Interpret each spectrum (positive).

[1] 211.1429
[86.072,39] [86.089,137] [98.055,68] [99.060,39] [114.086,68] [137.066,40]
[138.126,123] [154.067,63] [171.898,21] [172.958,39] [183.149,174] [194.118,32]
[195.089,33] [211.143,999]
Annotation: Tentatively Cyclo(proline-leucine), CC(C)CC1NC(=O)C2CCCN2C1=O or a related isomer (C11H18N2O2, [M+H]+). Observed at 704 s.

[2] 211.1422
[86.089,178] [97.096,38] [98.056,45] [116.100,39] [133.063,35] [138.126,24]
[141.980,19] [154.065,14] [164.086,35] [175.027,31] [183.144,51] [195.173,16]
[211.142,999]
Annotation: The ion is C11H19N2O2+. This scan alone may not settle the call. Observed at 705 s.

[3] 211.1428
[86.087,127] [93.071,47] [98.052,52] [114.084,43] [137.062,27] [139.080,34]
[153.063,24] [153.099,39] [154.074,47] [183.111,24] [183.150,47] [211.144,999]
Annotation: Ion formula probably C11H19N2O2+. This scan alone may not settle the call. Observed at 707 s.

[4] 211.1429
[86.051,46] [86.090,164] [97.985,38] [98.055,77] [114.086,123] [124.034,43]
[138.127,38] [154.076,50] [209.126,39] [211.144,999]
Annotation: The ion is C11H19N2O2+. This scan alone may not settle the call. Observed at 708 s.

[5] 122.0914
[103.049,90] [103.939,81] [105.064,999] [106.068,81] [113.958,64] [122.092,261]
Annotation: C3H12N3O2+; most likely C3H11N3O2 as [M+H]+. No structure assigned. This scan alone may not settle the call. Observed at 710 s.
Peak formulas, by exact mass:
m/z 122.092 precursor
m/z 105.064 C3H9N2O2+ (NH3 lost)

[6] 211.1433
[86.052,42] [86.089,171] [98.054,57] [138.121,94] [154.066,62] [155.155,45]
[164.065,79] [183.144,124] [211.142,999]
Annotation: The ion is C11H19N2O2+. This scan alone may not settle the call. Observed at 711 s.

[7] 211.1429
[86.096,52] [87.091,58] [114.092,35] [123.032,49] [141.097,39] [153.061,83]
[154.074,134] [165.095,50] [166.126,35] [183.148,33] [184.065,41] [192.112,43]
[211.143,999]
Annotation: Tentatively Cyclo(proline-leucine), CC(C)CC1NC(=O)C2CCCN2C1=O or a related isomer (C11H18N2O2, [M+H]+). Observed at 714 s.
Candidates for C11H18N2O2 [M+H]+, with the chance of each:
0.44 Cyclo(proline-leucine), CC(C)CC1NC(=O)C2CCCN2C1=O
0.04 CCCCC1NC(=O)C2CCCN2C1=O
0.52 not listed
Peak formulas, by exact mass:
m/z 211.143 precursor
m/z 183.148 C10H19N2O+ (CO lost)
m/z 154.074 C7H10N2O2+•
m/z 123.032 C6H5NO2+•
m/z 114.092 C6H12NO+ (C5H7NO lost)
m/z 87.091 C4H11N2+
m/z 86.096 C5H12N+

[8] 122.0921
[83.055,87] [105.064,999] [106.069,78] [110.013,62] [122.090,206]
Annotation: Ion formula probably C3H12N3O2+. This scan alone may not settle the call. Observed at 719 s.

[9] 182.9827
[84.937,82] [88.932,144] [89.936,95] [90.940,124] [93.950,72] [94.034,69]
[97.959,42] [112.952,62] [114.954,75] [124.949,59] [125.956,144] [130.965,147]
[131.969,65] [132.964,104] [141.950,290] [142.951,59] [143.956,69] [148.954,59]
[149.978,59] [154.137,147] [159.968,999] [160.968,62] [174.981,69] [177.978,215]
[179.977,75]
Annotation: Likely inorganic or metal-containing ion. This scan alone may not settle the call. Observed at 733 s.

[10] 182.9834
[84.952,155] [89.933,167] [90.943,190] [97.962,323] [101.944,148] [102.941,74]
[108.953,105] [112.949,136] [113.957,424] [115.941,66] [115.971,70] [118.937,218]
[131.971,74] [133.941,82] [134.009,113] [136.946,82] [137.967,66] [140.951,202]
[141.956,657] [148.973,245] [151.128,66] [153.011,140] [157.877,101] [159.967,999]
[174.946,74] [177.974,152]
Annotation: Likely inorganic or metal-containing ion. This scan alone may not settle the call. Observed at 733 s.

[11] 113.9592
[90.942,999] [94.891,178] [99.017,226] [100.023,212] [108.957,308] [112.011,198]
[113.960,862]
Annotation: Likely inorganic or metal-containing ion. This scan alone may not settle the call. Observed at 734 s.

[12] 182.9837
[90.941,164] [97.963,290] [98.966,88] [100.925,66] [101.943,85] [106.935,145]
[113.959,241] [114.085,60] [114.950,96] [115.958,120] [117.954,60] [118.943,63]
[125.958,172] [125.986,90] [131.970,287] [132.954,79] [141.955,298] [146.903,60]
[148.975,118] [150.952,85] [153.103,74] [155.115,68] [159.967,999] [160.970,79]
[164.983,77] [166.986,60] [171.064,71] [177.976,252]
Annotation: Likely inorganic or metal-containing ion. This scan alone may not settle the call. Observed at 734 s.

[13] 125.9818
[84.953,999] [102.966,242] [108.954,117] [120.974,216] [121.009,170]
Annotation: Likely inorganic or metal-containing ion. Observed at 737 s.

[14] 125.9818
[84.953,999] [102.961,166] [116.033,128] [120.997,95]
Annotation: Likely inorganic or metal-containing ion. This scan alone may not settle the call. Observed at 738 s.

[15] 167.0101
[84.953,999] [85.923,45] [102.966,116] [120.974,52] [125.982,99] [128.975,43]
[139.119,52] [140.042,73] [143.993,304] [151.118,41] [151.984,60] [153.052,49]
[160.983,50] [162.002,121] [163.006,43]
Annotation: Likely inorganic or metal-containing ion. Observed at 739 s.

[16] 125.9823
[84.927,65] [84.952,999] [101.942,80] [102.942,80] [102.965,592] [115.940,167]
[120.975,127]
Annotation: Likely inorganic or metal-containing ion. Observed at 739 s.

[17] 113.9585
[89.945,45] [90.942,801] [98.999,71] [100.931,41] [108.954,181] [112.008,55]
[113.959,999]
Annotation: Likely inorganic or metal-containing ion. Observed at 740 s.

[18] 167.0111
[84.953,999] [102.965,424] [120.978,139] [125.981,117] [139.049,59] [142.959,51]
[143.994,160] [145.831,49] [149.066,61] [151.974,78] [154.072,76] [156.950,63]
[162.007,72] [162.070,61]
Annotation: Likely inorganic or metal-containing ion. Observed at 740 s.

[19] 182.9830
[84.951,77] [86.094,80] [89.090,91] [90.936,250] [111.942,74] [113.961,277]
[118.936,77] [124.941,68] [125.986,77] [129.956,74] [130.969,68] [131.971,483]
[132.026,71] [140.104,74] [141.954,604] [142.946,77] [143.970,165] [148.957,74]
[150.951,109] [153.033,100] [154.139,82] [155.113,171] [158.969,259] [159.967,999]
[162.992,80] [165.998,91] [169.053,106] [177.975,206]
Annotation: Likely inorganic or metal-containing ion. This scan alone may not settle the call. Observed at 741 s.

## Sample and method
Organism listed for the study: Homo sapiens
Mass spectrometer: maXis
Method: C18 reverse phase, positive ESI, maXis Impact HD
Strain: Helicobacter pylori 83
Material: culture supernatant
Medium: tryptic soy broth
Extract: SPE, 100% methanol elution
Setting: aerobic
Data set: HMP cultures full set
